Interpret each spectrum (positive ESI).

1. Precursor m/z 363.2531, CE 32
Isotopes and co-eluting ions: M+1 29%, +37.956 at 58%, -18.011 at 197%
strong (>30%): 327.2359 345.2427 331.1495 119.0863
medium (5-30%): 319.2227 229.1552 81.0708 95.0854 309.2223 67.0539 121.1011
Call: Composition C22H35O4+; not identified further. Elutes at 13.2 min.
Structure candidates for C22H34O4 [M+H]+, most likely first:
CC12CCC(O)CC1=CCC1C2CCC2(C)C1CCC2(O)CCC(=O)O: 0.17
3,17,20-trihydroxy-4-methylpregn-8-en-7-one, CC1C(O)CCC2(C)C3=C(C(=O)CC12)C1CCC(O)(C(C)O)C1(C)CC3: 0.03
something else: 0.80
Assigned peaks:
67.0539 = C5H7+
81.0708 = C6H9+
95.0854 = C7H11+
119.0863 = C9H11+
121.1011 = C9H13+
309.2223 = C22H29O+ loss of 3 H2O
345.2427 = C22H33O3+ loss of H2O

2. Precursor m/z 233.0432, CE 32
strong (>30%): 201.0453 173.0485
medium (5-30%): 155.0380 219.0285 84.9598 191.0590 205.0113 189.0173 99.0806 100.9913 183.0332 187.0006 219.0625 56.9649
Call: Unassigned. The spectrum may be mixed. Elutes at 13.2 min.

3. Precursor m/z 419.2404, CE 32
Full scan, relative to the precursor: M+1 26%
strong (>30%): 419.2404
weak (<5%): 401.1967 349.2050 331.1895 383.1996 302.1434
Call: Tentative composition C22H36NaO6+. This ion alone may not settle the call. Elutes at 13.2 min.

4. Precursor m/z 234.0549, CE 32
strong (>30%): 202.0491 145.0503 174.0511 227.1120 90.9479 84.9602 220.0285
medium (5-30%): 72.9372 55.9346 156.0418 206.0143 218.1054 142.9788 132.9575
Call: Unassigned. The spectrum may be mixed. Elutes at 13.2 min.

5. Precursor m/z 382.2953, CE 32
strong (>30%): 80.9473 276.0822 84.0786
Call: Composition C22H40NO4+; not identified further. This scan alone may not settle the call. The spectrum may be mixed. Elutes at 13.2 min.

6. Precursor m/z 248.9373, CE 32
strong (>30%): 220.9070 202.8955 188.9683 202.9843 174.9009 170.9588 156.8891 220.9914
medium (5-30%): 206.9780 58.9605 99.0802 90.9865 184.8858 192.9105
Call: Likely inorganic or metal-containing ion. The spectrum may be mixed. Elutes at 13.2 min.

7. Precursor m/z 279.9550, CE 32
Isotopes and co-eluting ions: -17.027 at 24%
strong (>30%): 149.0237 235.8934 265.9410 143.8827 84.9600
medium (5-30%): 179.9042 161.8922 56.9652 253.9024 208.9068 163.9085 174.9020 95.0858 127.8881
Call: Likely inorganic or metal-containing ion. Elutes at 13.2 min.

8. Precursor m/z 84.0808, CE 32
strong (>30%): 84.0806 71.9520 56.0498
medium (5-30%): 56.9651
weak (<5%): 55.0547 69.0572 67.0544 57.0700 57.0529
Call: Composition C5H10N+; not identified further. This scan alone may not settle the call. The spectrum may be mixed. Elutes at 13.2 min.

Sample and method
Organism or sample type: Homo sapiens
MS platform: Thermo Q Exactive HF-X Orbitrap
Preparation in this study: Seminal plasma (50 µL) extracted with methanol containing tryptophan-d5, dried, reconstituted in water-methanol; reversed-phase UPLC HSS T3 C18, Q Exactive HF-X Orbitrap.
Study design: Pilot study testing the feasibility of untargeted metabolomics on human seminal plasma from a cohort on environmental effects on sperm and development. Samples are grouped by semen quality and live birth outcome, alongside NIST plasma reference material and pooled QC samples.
Birth outcome: Not-live birth
Material: seminal plasma
Clinical group: low semen quality
This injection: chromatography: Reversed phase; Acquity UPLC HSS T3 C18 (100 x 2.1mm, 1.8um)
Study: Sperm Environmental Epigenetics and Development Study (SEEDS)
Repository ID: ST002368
